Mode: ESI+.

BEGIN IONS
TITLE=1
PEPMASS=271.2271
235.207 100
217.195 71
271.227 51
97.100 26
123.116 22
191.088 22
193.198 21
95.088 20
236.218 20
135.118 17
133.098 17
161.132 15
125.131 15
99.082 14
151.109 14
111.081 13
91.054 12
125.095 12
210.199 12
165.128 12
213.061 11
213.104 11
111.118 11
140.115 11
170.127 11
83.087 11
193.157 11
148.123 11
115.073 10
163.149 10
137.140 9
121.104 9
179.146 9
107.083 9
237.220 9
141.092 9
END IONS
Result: Ion formula probably C16H31O3+. It comes off at 350 s.
Annotated peaks: 91.054 = C7H7+; 111.081 = C7H11O+; 111.118 = C8H15+; 123.116 = C9H15+; 125.095 = C8H13O+; 135.118 = C10H15+; 193.157 = C13H21O+ loss of C3H10O2; 217.195 = C16H25+ loss of 3 H2O; 235.207 = C16H27O+ loss of 2 H2O; 271.227 = precursor

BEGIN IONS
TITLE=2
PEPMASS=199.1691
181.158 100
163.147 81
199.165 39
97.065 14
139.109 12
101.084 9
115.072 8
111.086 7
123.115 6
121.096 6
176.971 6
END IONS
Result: Tentatively 5-Dodecanolide, CCCCCCCC1CCCC(=O)O1 or a related isomer (C12H22O2, [M+H]+). Class: Lactones. It comes off at 351 s.
Chance of each structure for C12H22O2 [M+H]+: 5-Dodecanolide, CCCCCCCC1CCCC(=O)O1, p=0.38; 7-Hexyloxepan-2-one, CCCCCCC1CCCCC(=O)O1, p=0.06; 8-pentyloxocan-2-one, CCCCCC1CCCCCC(=O)O1, p=0.05; other, p=0.51
Annotated peaks: 97.065 = C6H9O+; 163.147 = C12H19+ loss of 2 H2O; 181.158 = C12H21O+ loss of H2O

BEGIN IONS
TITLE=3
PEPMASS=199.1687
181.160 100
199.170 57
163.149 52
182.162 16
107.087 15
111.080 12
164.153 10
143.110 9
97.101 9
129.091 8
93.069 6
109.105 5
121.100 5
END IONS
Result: [M+H]+ of C12H22O2; probably gamma-Dodecalactone, CCCCCCCCC1CCC(=O)O1 or a near isomer. Class: Lactones. It comes off at 347 s.
Chance of each structure for C12H22O2 [M+H]+: 5-Dodecanolide, CCCCCCCC1CCCC(=O)O1, p=0.30; gamma-Dodecalactone, CCCCCCCCC1CCC(=O)O1, p=0.09; 7-Hexyloxepan-2-one, CCCCCCC1CCCCC(=O)O1, p=0.09; other, p=0.52
Annotated peaks: 93.069 = C7H9+; 97.101 = C7H13+; 111.080 = C7H11O+ loss of C5H12O; 121.100 = C9H13+ loss of C3H10O2; 129.091 = C7H13O2+ loss of C5H10; 163.149 = C12H19+ loss of 2 H2O; 181.160 = C12H21O+ loss of H2O; 199.170 = precursor

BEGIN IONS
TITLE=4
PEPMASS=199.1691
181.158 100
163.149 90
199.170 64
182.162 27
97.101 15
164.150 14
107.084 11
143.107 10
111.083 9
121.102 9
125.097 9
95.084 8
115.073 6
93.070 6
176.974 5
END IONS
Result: [M+H]+ of C12H22O2; probably gamma-Dodecalactone, CCCCCCCCC1CCC(=O)O1 or a near isomer. Class: Lactones. It comes off at 350 s.
Chance of each structure for C12H22O2 [M+H]+: 5-Dodecanolide, CCCCCCCC1CCCC(=O)O1, p=0.30; gamma-Dodecalactone, CCCCCCCCC1CCC(=O)O1, p=0.09; 7-Hexyloxepan-2-one, CCCCCCC1CCCCC(=O)O1, p=0.09; other, p=0.52
Annotated peaks: 93.070 = C7H9+; 95.084 = C7H11+; 97.101 = C7H13+; 121.102 = C9H13+ loss of C3H10O2; 143.107 = C8H15O2+ loss of C4H8; 163.149 = C12H19+ loss of 2 H2O; 181.158 = C12H21O+ loss of H2O; 199.170 = precursor

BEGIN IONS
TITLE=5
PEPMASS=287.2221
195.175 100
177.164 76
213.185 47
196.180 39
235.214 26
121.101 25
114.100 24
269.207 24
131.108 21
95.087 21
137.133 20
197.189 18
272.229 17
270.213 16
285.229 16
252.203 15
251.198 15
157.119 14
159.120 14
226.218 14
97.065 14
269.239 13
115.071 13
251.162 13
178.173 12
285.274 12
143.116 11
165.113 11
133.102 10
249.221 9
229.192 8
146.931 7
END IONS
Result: Ion C16H31O4+, likely [M+H]+ of C16H30O4; structure open. It comes off at 347 s.

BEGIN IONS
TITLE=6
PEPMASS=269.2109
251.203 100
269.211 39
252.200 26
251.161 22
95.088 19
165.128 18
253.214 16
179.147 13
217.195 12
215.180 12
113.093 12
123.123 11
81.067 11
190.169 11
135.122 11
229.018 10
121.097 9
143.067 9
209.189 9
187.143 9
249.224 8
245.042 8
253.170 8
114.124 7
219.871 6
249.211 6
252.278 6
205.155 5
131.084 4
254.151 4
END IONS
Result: Ion C16H29O3+, likely [M+H]+ of C16H28O3; structure open. It comes off at 347 s.

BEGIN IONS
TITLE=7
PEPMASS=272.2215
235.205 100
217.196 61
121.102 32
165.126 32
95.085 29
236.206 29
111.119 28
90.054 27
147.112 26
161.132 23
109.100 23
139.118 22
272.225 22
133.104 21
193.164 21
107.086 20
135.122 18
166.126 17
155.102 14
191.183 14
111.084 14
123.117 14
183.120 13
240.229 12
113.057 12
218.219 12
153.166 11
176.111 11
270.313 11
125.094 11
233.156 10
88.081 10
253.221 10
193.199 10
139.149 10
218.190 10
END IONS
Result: The ion is C15H30NO3+. Much of the strong signal is not assigned to this ion. It comes off at 349 s.

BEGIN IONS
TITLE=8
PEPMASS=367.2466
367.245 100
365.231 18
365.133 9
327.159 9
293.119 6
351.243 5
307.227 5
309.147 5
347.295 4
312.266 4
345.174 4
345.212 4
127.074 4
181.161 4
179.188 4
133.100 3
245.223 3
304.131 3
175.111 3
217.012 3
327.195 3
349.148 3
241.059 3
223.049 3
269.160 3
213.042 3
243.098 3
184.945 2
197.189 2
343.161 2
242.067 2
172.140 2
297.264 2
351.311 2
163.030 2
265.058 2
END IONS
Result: Ion formula probably C21H35O5+. It comes off at 350 s.

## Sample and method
Sample origin: Homo sapiens
MS platform: maXis
Preparation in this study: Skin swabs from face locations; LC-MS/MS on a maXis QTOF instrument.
Material: facial skin swab
Treatment: Colgate facial cleanser
Time: day 14, 88 hours after use
Data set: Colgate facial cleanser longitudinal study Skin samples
